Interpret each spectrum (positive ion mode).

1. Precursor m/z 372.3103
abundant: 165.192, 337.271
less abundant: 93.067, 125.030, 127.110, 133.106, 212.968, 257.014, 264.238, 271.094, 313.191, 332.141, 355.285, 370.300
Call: Tentative composition C21H42NO4+. Some main peaks are unassigned, so the spectrum may be mixed. Retention 427 s.

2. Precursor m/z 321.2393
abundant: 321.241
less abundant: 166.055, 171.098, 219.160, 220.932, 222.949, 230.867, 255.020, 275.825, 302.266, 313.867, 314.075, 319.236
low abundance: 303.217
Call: Tentative composition C18H34NaO3+. This ion alone may not settle the call. Some main peaks are unassigned, so the spectrum may be mixed. Retention 410 s.

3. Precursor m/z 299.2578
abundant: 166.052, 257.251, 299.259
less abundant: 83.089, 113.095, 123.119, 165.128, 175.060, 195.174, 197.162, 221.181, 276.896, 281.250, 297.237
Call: Tentative composition C18H35O3+. Some main peaks are unassigned, so the spectrum may be mixed. Retention 410 s.

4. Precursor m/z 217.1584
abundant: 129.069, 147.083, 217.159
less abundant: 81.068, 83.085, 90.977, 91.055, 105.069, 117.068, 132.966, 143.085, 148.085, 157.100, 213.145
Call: The ion is C15H21O+. Retention 419 s.

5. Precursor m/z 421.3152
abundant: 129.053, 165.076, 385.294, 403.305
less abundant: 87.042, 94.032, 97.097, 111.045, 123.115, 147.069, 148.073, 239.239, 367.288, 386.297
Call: Tentative composition C22H45O7+. Retention 399 s.

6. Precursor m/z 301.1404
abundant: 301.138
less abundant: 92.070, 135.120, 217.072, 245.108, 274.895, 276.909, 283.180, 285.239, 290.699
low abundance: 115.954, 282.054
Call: Tentative composition C16H22NaO4+. This ion alone may not settle the call. Some main peaks are unassigned, so the spectrum may be mixed. Retention 392 s.

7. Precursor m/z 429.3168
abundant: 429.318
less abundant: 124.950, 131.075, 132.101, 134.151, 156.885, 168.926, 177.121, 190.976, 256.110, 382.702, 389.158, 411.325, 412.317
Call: Tentative composition C22H46NaO6+. This ion alone may not settle the call. Some main peaks are unassigned, so the spectrum may be mixed. Retention 416 s.

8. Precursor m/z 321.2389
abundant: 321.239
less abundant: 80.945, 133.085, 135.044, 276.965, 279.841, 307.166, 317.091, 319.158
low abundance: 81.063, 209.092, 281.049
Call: Tentative composition C18H34NaO3+. This ion alone may not settle the call. Retention 422 s.

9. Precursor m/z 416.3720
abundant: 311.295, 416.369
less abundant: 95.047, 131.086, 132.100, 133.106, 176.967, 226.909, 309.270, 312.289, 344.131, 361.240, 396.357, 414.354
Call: Tentative composition C24H50NO4+. This scan alone may not settle the call. Retention 426 s.

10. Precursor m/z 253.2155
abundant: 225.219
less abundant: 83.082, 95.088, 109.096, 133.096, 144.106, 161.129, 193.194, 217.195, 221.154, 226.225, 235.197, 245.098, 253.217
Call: Tentative composition C16H29O2+. Some main peaks are unassigned, so the spectrum may be mixed. Retention 401 s.

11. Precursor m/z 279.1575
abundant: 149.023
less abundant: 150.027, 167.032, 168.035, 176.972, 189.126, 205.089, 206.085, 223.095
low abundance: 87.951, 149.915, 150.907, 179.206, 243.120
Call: Ion C16H23O4+, likely [M+H]+ of C16H22O4; structure open. Likely class: Benzene and substituted derivatives. This scan alone may not settle the call. (p = 0.77). Retention 390 s.
Annotated peaks: 149.023: C8H5O3+; 189.126: C13H17O+; 223.095: C12H15O4+

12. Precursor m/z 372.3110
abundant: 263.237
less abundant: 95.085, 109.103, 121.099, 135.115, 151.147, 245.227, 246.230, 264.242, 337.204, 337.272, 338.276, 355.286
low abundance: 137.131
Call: Ion C21H42NO4+, likely [M+NH4]+ of C21H38O4; structure open. (p = 0.94). Retention 431 s.
Annotated peaks: 95.085: C7H11+; 151.147: C11H19+; 245.227: C18H29+; 263.237: C18H31O+; 337.272: C21H37O3+; 355.286: C21H39O4+

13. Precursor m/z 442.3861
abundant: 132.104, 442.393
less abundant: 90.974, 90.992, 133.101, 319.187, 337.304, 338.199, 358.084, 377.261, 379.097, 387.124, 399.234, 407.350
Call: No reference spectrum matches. No formula scored well. Precursor loses H2O + NH3 to 407.350. By mass alone: 133.101 C10H13+. Retention 428 s.

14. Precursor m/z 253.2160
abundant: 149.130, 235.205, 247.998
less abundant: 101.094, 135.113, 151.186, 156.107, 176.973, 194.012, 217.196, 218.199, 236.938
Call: Tentative composition C16H29O2+. Some main peaks are unassigned, so the spectrum may be mixed. Retention 393 s.

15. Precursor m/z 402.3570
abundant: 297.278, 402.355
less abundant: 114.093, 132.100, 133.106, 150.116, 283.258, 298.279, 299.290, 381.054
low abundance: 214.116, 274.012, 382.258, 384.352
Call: Tentative composition C23H48NO4+. Retention 397 s.

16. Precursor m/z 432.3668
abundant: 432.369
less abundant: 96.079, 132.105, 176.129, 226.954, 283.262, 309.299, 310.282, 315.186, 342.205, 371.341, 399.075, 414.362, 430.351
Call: Tentative composition C24H50NO5+. This ion alone may not settle the call. Retention 389 s.

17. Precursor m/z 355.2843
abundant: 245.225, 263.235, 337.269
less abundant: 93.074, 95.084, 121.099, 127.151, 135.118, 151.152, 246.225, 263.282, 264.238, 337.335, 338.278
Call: Likely the lipid MG 18:2 (C21H38O4, [M+H]+). Retention 428 s.

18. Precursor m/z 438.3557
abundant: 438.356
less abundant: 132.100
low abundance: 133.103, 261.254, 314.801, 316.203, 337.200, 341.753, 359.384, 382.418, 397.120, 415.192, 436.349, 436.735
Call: The ion is C24H49NNaO4+. This ion alone may not settle the call. Retention 415 s.

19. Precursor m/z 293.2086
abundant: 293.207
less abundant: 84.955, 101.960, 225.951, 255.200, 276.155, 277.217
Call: Tentative composition C16H30NaO3+. This ion alone may not settle the call. Some main peaks are unassigned, so the spectrum may be mixed. Retention 414 s.

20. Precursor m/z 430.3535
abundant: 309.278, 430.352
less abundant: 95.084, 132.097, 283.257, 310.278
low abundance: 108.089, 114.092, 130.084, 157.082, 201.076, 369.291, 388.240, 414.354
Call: Tentative composition C24H48NO5+. (p = 0.60). Retention 390 s.
Annotated peaks: 114.092: C6H12NO+; 201.076: C9H13O5+; 309.278: C20H37O2+; 430.352: C24H48NO5+ (precursor)

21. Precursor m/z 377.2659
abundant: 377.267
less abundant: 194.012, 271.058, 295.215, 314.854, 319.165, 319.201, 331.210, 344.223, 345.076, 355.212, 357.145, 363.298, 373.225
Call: The ion is C21H38NaO4+. This ion alone may not settle the call. Some main peaks are unassigned, so the spectrum may be mixed. Retention 426 s.

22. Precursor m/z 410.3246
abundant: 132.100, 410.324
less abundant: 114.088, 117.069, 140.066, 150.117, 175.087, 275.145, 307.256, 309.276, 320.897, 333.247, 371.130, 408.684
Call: Tentative composition C22H45NNaO4+. This ion alone may not settle the call. Some main peaks are unassigned, so the spectrum may be mixed. Retention 388 s.

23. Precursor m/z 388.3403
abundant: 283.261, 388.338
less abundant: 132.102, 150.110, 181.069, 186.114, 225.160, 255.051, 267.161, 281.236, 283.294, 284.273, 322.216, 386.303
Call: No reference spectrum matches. Ranked ion formulas (unconfirmed): C22H46NO4+ (score 0.15, explains 34%). Retention 405 s.

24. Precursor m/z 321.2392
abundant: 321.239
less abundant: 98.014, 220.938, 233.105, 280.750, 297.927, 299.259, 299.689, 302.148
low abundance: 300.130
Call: The ion is C18H34NaO3+. This ion alone may not settle the call. Retention 408 s.

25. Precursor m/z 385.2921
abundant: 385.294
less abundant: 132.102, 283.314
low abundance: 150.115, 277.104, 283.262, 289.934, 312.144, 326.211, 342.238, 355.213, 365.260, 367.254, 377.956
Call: Tentative composition C22H41O5+. This scan alone may not settle the call. Retention 416 s.

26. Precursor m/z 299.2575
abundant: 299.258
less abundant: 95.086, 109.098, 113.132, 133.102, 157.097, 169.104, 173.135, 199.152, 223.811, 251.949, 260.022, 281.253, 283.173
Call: Tentative composition C18H35O3+. Some main peaks are unassigned, so the spectrum may be mixed. Retention 404 s.

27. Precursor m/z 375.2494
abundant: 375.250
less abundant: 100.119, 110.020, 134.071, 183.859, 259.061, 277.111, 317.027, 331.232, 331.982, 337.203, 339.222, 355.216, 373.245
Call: Tentative composition C21H36NaO4+. This ion alone may not settle the call. Some main peaks are unassigned, so the spectrum may be mixed. Retention 407 s.

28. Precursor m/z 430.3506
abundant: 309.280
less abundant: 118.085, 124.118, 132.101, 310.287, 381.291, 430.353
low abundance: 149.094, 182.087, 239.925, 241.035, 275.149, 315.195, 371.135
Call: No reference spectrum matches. Ranked ion formulas (unconfirmed): C24H48NO5+ (score 0.14, explains 36%). By mass alone: 118.085 C5H12NO2+. Retention 393 s.

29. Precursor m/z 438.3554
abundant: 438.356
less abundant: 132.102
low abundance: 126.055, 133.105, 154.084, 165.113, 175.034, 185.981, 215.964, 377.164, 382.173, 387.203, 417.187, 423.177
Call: Tentatively CCCCCCCCCCCCCCCCCC(=O)OCCN(CCO)CCO or a related isomer (C24H49NO4, [M+Na]+). Likely class: Fatty Acyls. This ion alone may not settle the call. (p = 0.53). Retention 414 s.
Annotated peaks: 126.055: C6H8NO2+; 132.102: C6H14NO2+; 154.084: C6H13NNaO2+; 165.113: C7H17O4+; 438.356: C24H49NNaO4+ (precursor)

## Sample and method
Study organism: Homo sapiens
Instrument: maXis
Material: personal beauty product
Method: UPLC-Q-TOF maXis positive mode
Title: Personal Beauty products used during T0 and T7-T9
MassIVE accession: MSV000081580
